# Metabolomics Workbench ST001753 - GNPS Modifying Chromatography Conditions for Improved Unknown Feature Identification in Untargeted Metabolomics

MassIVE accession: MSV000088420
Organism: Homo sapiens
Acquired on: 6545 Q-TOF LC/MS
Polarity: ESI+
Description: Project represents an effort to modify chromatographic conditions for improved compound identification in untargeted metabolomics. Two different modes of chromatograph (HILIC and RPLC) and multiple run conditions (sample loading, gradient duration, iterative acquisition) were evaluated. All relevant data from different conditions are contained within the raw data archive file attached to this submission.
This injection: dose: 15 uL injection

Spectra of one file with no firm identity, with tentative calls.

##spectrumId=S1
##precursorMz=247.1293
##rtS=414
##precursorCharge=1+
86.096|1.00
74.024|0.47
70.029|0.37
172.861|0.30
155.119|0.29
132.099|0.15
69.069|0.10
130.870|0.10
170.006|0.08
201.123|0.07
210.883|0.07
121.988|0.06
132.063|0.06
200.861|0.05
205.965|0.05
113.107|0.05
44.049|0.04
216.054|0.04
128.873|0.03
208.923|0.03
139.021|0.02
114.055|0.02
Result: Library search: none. Formula: undetermined. Fragments with one fitting formula: 86.096 C5H12N+, 70.029 C3H4NO+.

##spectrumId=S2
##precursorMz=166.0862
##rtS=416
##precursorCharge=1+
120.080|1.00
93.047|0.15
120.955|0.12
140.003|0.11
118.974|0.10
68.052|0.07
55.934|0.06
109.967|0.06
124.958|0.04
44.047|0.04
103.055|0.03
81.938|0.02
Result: Composition C9H12NO2+; not identified further.

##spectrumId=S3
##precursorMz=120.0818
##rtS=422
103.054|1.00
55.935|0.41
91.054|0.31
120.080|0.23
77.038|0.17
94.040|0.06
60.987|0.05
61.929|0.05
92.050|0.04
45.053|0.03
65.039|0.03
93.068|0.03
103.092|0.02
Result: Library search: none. Formula: undetermined. Fragments with one fitting formula: 103.054 C8H7+, 91.054 C7H7+, 77.038 C6H5+.

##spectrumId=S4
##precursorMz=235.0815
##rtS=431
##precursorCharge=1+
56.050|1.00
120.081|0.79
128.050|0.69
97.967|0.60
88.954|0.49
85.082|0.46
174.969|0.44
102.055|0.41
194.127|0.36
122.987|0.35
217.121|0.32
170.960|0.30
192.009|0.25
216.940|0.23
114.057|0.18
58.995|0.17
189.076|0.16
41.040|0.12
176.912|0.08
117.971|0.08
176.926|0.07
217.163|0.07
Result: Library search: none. Formula: undetermined. Precursor loses CH2O2 to 189.076. Fragments with one fitting formula: 102.055 C4H8NO2+, 56.050 C3H6N+.

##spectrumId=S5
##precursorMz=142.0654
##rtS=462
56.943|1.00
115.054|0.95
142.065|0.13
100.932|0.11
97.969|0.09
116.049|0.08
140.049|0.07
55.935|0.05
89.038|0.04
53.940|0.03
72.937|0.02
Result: Ion formula probably C10H8N+. The call may need more than this one scan. Some main peaks are unassigned, so the spectrum may be mixed.

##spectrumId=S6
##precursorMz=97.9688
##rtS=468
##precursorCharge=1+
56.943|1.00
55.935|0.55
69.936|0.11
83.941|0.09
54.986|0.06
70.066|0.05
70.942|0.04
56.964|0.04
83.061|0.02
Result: Reads as inorganic or metal-containing ion. Confidence 0.80.

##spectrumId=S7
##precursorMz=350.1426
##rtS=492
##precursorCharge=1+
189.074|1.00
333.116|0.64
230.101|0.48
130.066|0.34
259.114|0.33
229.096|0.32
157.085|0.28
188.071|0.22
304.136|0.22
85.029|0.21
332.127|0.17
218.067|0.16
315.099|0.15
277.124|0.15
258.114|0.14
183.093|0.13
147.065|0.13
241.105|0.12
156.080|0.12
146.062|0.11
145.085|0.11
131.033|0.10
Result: Ion formula probably C17H21N2O6+. What was isolated is the M+1 isotope of that ion.

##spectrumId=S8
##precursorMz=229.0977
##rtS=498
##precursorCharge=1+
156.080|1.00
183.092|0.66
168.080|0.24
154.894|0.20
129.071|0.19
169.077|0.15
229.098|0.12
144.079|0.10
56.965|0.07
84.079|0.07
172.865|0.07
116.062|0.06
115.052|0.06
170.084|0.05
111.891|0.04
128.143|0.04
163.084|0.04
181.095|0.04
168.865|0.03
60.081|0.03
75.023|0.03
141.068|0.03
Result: Ion formula probably C13H13N2O2+. The call may need more than this one scan. Confidence 0.82.
Structure candidates for C13H12N2O2 [M+H]+, most likely first: 20% CC1=NC(C(=O)O)Cc2c1[nH]c1ccccc21; 15% 1,2,3,4-tetrahydroazepino[4,5-b]indole-2-carboxylic acid, O=C(O)C1CC2=c3ccccc3=NC2=CCN1; 4% 1,2,5,6-tetrahydroazepino[4,5-b]indole-5-carboxylic acid, O=C(O)C1C=NCCc2c1[nH]c1ccccc21; 61% something else
Peak assignments: m/z 156.080 C11H10N+ (C2H3NO2 lost); m/z 168.080 C12H10N+ (CH3NO2 lost); m/z 183.092 C12H11N2+ (CH2O2 lost); m/z 229.098 precursor

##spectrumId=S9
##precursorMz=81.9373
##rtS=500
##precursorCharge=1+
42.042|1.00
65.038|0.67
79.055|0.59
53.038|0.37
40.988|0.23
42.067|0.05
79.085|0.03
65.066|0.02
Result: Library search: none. Formula: undetermined.

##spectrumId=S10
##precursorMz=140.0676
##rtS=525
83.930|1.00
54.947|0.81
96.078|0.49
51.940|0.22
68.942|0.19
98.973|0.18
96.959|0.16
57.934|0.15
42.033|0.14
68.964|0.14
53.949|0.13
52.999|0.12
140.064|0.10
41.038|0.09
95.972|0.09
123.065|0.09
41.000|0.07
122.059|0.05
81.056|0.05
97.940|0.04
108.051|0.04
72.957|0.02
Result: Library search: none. Formula: undetermined. Precursor loses CO2 to 96.078. Fragments with one fitting formula: 123.065 C4H11O4+, 42.033 C2H4N+, 41.038 C3H5+.

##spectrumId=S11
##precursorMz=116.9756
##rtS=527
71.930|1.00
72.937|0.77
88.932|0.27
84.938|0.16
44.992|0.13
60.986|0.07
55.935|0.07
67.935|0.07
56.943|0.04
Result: Reads as inorganic or metal-containing ion. Confidence 0.80.

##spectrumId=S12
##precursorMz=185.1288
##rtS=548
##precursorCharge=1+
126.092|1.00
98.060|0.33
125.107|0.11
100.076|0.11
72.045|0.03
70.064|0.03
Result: Likely N-[3-(2-oxopyrrolidin-1-yl)propyl]acetamide, CC(=O)NCCCN1CCCC1=O (C9H16N2O2, [M+H]+). Likely class: Pyrrolidines. Confidence 0.77.
Structure candidates for C9H16N2O2 [M+H]+, most likely first: 77% N-[3-(2-oxopyrrolidin-1-yl)propyl]acetamide, CC(=O)NCCCN1CCCC1=O; 23% something else
Peak assignments: m/z 98.060 C5H8NO+ (C4H9NO lost); m/z 100.076 C5H10NO+ (C4H7NO lost); m/z 125.107 C7H13N2+ (C2H4O2 lost); m/z 126.092 C7H12NO+ (*CCCN1CCCC1=O)

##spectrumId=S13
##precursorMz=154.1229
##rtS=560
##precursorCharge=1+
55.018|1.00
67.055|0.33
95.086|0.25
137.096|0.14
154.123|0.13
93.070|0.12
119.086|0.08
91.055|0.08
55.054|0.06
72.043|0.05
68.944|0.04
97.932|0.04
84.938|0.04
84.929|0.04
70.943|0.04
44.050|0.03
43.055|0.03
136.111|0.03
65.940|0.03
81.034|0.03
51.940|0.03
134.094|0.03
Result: [M+H-H2O]+ of C9H17NO2; best candidate, uncertain: gabapentin, NCC1(CC(=O)O)CCCCC1. Likely class: Carboxylic acids and derivatives. Confidence 0.61.
Structure candidates, most likely first: 61% gabapentin, NCC1(CC(=O)O)CCCCC1 as [M+H-H2O]+; 3% 3,4,5,6,7,8-hexahydro-1H-azecin-2-one, O=C1CCCCCCC=CN1 as [M+H]+; 36% something else
Peak assignments: m/z 55.018 C3H3O+ (C6H13N lost); m/z 55.054 C4H7+ (C5H9NO lost); m/z 91.055 C7H7+ (C2H9NO lost); m/z 93.070 C7H9+ (C2H7NO lost); m/z 95.086 C7H11+ (C2H5NO lost); m/z 119.086 C9H11+ (H2O + NH3 lost); m/z 137.096 C9H13O+ (NH3 lost); m/z 154.123 precursor

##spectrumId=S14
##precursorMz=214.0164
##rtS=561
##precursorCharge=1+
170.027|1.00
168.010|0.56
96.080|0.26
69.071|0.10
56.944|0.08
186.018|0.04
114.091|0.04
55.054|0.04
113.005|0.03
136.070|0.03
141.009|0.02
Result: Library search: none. Formula: undetermined. Precursor loses CO2 to 170.027, CH2O2 to 168.010.

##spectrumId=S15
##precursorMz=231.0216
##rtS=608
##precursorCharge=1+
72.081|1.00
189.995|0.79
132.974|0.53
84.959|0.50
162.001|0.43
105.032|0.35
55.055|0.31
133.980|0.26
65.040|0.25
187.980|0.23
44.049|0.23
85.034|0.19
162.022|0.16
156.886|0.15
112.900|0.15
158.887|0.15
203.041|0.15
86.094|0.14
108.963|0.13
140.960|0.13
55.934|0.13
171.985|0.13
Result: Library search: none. Formula: undetermined.

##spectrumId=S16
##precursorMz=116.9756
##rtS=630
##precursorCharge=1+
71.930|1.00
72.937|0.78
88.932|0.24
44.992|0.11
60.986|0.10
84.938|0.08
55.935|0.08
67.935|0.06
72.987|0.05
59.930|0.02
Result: Reads as inorganic or metal-containing ion. Confidence 0.80.

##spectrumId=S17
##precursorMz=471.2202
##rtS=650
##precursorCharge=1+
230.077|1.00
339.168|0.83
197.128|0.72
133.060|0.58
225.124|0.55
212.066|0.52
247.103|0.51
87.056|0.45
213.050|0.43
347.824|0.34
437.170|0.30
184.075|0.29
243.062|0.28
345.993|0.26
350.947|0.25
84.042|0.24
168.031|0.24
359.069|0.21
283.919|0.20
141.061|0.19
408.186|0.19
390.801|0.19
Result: Ion formula probably C19H31N6O8+. Confidence 0.52.
Peak assignments: m/z 87.056 C3H7N2O+; m/z 133.060 C4H9N2O3+; m/z 184.075 C12H10NO+; m/z 197.128 C10H17N2O2+; m/z 212.066 C8H10N3O4+; m/z 213.050 C8H9N2O5+; m/z 225.124 C11H17N2O3+; m/z 230.077 C8H12N3O5+; m/z 243.062 C10H7N6O2+; m/z 247.103 C8H15N4O5+; m/z 408.186 C18H26N5O6+ (CH5NO2 lost)

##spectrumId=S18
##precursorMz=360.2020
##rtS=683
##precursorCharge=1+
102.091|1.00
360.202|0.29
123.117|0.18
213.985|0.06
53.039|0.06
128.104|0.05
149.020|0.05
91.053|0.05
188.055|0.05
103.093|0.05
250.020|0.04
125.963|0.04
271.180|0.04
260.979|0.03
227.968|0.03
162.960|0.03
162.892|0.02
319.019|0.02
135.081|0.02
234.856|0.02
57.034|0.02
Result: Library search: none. Formula candidates: C17H30NO7+ (score 0.56, explains 45%). If C17H30NO7+: assigned ions: 188.055 C7H10NO5+, 123.117 C9H15+, 53.039 C4H5+.

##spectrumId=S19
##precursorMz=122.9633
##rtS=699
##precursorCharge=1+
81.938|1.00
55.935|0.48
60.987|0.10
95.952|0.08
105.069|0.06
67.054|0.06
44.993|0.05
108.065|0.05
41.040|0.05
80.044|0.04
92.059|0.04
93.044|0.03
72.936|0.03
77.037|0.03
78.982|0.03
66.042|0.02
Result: Reads as inorganic or metal-containing ion. Confidence 0.80.

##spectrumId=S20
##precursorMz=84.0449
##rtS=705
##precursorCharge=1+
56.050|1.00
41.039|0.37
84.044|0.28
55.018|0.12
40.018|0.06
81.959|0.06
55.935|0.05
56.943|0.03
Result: Ion C4H6NO+, likely [M+H]+ of C4H5NO; structure open. Confidence 0.77.
Structure candidates for C4H5NO [M+H]+, most likely first: 7% 1H-pyrrol-2-ol, Oc1ccc[nH]1; 5% 3-methylideneazetidin-2-one, C=C1CNC1=O; 4% allyl isocyanate, C=CCN=C=O; 84% something else
Peak assignments: m/z 40.018 C2H2N+ (C2H4O lost); m/z 41.039 C3H5+ (HNCO lost); m/z 55.018 C3H3O+ (CH3N lost); m/z 56.050 C3H6N+ (CO lost); m/z 84.044 precursor

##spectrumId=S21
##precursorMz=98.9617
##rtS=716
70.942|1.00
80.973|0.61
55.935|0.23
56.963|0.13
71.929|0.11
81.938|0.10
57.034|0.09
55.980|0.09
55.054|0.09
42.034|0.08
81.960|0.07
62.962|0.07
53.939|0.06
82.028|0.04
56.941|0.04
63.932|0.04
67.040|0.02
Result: Reads as inorganic or metal-containing ion. Confidence 0.80.

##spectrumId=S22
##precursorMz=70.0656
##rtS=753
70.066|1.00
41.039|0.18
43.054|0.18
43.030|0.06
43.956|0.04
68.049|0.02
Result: Composition C4H8N+; not identified further. Confidence 0.99.
Peak assignments: m/z 41.039 C3H5+ (CH3N lost); m/z 43.054 C3H7+ (HCN lost); m/z 70.066 precursor
